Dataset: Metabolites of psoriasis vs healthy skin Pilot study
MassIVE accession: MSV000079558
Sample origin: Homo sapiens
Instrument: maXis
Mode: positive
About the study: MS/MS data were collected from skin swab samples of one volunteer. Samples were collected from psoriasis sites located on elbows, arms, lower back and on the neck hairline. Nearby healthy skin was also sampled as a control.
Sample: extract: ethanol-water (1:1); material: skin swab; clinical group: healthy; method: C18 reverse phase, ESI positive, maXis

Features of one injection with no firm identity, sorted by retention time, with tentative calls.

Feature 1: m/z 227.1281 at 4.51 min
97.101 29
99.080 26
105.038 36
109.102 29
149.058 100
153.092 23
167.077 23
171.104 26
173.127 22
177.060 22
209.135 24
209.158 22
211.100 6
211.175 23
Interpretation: Tentative composition C12H19O4+. This spectrum alone may not be enough to confirm it. Some main peaks are unassigned, so the spectrum may be mixed.

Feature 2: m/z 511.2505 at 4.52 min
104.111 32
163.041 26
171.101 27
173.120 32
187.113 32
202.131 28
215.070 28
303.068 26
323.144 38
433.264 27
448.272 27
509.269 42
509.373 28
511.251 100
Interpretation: Tentative composition C22H35N6O8+. This spectrum alone may not be enough to confirm it.
Fragment ions: 511.251 C22H35N6O8+ (precursor) | 303.068 C8H11N6O7+ | 215.070 C13H11O3+ | 173.120 C12H15N+• | 171.101 C9H15O3+

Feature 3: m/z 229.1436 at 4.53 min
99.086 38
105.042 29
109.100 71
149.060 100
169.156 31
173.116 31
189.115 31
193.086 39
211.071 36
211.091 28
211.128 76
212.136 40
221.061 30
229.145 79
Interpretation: Unknown.

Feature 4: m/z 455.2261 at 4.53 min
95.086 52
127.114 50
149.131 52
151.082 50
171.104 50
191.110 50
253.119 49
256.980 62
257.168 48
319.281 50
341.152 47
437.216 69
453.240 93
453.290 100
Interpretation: Tentative composition C21H36NaO9+. Another ion of the same compound would help confirm this. Some main peaks are unassigned, so the spectrum may be mixed.

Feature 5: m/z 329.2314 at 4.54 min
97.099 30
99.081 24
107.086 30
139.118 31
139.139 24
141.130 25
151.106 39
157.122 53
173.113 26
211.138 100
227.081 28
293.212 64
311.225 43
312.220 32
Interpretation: Tentative composition C18H33O5+. A better scan would help confirm this. Some main peaks are unassigned, so the spectrum may be mixed.

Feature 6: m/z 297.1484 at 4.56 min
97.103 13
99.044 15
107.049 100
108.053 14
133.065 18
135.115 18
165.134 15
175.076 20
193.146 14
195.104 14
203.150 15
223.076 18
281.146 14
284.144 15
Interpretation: Ion formula C19H21O3+; adduct and structure open. Some main peaks are unassigned, so the spectrum may be mixed.

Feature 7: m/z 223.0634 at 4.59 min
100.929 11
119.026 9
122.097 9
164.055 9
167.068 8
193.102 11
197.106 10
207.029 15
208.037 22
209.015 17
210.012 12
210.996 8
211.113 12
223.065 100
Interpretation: Low-mass fragments fit 122.097 C8H12N+.

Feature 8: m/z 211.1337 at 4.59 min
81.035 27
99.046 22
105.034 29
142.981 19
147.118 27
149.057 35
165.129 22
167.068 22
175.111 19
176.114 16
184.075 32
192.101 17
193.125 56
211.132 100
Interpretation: Precursor loses CH2O2 to 165.129, CH2O2 + H2O to 147.118.

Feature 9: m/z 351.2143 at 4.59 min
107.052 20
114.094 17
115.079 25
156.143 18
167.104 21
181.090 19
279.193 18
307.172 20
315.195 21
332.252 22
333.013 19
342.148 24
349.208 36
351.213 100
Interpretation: Tentative composition C18H32NaO5+. Another ion of the same compound would help confirm this. Some main peaks are unassigned, so the spectrum may be mixed.

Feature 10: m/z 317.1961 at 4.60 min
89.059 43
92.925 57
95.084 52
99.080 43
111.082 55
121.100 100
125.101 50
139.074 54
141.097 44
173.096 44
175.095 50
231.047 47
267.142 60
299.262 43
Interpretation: Tentative composition C16H29O6+. This spectrum alone may not be enough to confirm it. Some main peaks are unassigned, so the spectrum may be mixed.

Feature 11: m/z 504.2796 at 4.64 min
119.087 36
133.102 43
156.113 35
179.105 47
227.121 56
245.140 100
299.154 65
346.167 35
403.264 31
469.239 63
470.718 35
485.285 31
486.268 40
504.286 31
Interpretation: Precursor loses H2O to 486.268. Low-mass fragments fit 156.113 C7H14N3O+.

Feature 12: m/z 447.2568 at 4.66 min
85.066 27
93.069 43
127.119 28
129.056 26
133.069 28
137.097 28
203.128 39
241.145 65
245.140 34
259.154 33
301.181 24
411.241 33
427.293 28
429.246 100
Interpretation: Precursor loses H2O to 429.246. Low-mass fragments fit 93.069 C7H9+.

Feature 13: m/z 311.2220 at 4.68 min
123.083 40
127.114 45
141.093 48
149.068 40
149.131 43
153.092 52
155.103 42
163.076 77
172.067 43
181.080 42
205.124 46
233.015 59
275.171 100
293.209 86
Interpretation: Tentative composition C18H31O4+. Some main peaks are unassigned, so the spectrum may be mixed.

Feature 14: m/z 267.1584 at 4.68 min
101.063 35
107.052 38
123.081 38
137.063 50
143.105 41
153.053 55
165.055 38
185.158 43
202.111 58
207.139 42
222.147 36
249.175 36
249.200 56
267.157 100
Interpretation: Low-mass fragments fit 123.081 C8H11O+.

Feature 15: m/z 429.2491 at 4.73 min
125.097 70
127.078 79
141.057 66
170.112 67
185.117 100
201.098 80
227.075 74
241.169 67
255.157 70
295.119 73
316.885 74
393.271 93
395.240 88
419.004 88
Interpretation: Tentative composition C22H37O8+. This spectrum alone may not be enough to confirm it. Some main peaks are unassigned, so the spectrum may be mixed.

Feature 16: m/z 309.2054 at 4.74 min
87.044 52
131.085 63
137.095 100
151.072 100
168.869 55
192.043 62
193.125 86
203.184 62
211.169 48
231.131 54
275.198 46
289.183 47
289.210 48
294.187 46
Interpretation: Low-mass fragments fit 131.085 C10H11+, 87.044 C4H7O2+.

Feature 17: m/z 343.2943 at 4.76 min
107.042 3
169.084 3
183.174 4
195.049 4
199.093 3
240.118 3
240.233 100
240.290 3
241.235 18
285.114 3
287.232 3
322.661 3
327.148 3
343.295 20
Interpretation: Ion formula C19H39N2O3+; adduct and structure open. A better scan would help confirm this.

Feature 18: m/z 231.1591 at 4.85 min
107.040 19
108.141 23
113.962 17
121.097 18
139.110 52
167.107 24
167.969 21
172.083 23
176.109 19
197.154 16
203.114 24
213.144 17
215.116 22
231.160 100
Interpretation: Ion formula C12H23O4+; adduct and structure open. A better scan would help confirm this.

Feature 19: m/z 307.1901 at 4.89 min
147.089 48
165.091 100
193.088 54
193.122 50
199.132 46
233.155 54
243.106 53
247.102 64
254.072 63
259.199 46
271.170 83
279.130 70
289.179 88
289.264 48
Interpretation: Tentative composition C18H27O4+. Some main peaks are unassigned, so the spectrum may be mixed.

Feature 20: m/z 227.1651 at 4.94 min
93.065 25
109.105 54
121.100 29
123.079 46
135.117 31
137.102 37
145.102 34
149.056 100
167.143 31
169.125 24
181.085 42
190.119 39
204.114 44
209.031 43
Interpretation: Precursor loses C2H4O2 to 167.143. Low-mass fragments fit 167.143 C11H19O+, 135.117 C10H15+.

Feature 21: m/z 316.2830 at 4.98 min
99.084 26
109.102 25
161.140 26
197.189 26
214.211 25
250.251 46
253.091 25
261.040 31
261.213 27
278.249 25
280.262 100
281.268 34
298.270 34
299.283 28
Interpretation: Precursor loses 2 H2O to 280.262. Low-mass fragments fit 161.140 C6H17N4O+.

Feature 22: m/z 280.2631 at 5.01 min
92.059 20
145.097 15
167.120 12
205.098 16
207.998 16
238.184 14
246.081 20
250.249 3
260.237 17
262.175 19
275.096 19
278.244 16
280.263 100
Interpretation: Tentative composition C18H34NO+. A better scan would help confirm this.

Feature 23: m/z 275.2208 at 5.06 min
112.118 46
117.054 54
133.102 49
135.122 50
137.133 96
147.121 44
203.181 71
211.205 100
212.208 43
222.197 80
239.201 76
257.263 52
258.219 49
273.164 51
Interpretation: Tentative composition C15H31O4+. A better scan would help confirm this. Some main peaks are unassigned, so the spectrum may be mixed.

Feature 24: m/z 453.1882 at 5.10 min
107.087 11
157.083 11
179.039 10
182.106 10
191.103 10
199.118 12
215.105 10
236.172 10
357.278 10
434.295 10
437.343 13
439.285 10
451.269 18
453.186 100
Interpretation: Tentative composition C24H30NaO7+. Another ion of the same compound would help confirm this.

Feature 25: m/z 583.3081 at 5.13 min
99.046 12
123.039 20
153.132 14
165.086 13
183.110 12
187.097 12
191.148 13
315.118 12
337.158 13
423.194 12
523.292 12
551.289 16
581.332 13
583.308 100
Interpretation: Tentative composition C28H48NaO11+. Another ion of the same compound would help confirm this. Some main peaks are unassigned, so the spectrum may be mixed.

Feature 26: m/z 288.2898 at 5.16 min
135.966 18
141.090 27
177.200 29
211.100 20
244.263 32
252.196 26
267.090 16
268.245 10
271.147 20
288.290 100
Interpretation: Ion formula C17H38NO2+; adduct and structure open.

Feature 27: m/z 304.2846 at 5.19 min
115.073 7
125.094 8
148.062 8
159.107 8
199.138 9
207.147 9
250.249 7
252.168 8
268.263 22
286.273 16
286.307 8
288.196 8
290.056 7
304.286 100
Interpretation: Ion formula C17H38NO3+; adduct and structure open.

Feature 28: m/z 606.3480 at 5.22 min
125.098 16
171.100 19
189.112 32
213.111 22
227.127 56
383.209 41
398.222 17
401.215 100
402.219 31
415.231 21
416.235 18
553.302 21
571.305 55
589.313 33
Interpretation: Tentative composition C29H52NO12+. This spectrum alone may not be enough to confirm it.

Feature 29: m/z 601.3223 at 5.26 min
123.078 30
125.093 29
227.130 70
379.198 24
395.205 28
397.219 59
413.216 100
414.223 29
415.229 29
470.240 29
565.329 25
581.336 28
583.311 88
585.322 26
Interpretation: Precursor loses H2O to 583.311.
